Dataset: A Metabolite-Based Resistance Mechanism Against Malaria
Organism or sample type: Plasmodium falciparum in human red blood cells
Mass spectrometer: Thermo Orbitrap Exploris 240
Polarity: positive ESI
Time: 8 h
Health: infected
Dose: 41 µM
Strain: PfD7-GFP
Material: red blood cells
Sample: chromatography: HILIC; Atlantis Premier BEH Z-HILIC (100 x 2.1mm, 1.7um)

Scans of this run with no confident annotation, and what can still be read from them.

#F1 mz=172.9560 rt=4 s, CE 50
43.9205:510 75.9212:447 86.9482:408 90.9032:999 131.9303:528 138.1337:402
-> Likely inorganic or metal-containing ion. The spectrum may be mixed.

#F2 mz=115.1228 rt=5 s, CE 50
40.9178:519 70.0650:999[C4H8N+] 72.0807:567[C4H10N+] 98.1316:480
-> C6H15N2+; most likely C6H14N2 as [M+H]+. No structure assigned. Likely class: Organonitrogen compounds. The spectrum may be mixed.

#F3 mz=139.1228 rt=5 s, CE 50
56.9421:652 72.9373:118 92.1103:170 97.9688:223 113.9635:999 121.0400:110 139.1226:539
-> The ion is C8H15N2+. This scan alone may not settle the call. Much of the strong signal is not assigned to this ion. The spectrum may be mixed.

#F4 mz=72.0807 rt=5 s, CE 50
55.0542:175[C4H7+] 57.8459:128 72.0807:999[precursor]
-> The ion is C4H10N+. This scan alone may not settle the call.

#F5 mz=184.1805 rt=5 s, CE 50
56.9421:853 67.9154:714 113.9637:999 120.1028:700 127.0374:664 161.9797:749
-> The ion is C10H22N3+. This ion alone may not settle the call. Much of the strong signal is not assigned to this ion. The spectrum may be mixed.

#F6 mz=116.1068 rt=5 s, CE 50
46.8470:114 70.0650:999[C4H8N+] 74.5508:110
-> The ion is C6H14NO+. This scan alone may not settle the call. The spectrum may be mixed.

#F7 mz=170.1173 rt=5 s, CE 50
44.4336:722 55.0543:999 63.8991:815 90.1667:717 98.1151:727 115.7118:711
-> The ion is C9H16NO2+. Much of the strong signal is not assigned to this ion.

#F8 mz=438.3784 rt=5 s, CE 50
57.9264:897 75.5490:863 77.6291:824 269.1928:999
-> Best ion formula, uncertain: C23H52NO6+. This scan alone may not settle the call. Much of the strong signal is not assigned to this ion.

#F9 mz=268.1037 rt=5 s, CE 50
97.8907:234 136.0624:999[C5H6N5+] 158.0544:220 182.8249:200
-> Best ion formula, uncertain: C10H14N5O4+.
Possible structures for C10H13N5O4 [M+H]+ (probability): 15% 2-(hydroxymethyl)-5-(2-imino-1H-purin-9-yl)oxolane-3,4-diol, N=c1nc2c(c[nH]1)ncn2C1OC(CO)C(O)C1O; 85% something else

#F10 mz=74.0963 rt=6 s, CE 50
46.0650:99[C2H8N+] 57.0700:15[C4H9+] 74.0964:999[precursor]
-> The ion is C4H12N+. Likely class: Organonitrogen compounds. May be an in-source fragment.

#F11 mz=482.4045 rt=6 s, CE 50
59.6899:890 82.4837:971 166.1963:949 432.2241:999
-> Best ion formula, uncertain: C25H56NO7+. This scan alone may not settle the call. Much of the strong signal is not assigned to this ion.

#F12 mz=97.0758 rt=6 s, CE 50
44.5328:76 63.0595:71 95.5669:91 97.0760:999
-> Best ion formula, uncertain: C5H9N2+. This scan alone may not settle the call.

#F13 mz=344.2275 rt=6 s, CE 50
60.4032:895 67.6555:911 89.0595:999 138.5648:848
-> Best ion formula, uncertain: C14H34NO8+. This scan alone may not settle the call. Much of the strong signal is not assigned to this ion.

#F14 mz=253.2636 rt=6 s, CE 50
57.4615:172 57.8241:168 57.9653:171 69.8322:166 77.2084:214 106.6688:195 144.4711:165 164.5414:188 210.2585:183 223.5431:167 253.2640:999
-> The ion is C16H33N2+. This scan alone may not settle the call. Much of the strong signal is not assigned to this ion.

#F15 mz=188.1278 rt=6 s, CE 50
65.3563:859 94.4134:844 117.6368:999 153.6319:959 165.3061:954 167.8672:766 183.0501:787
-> The ion is C9H18NO3+. This scan alone may not settle the call. Much of the strong signal is not assigned to this ion.
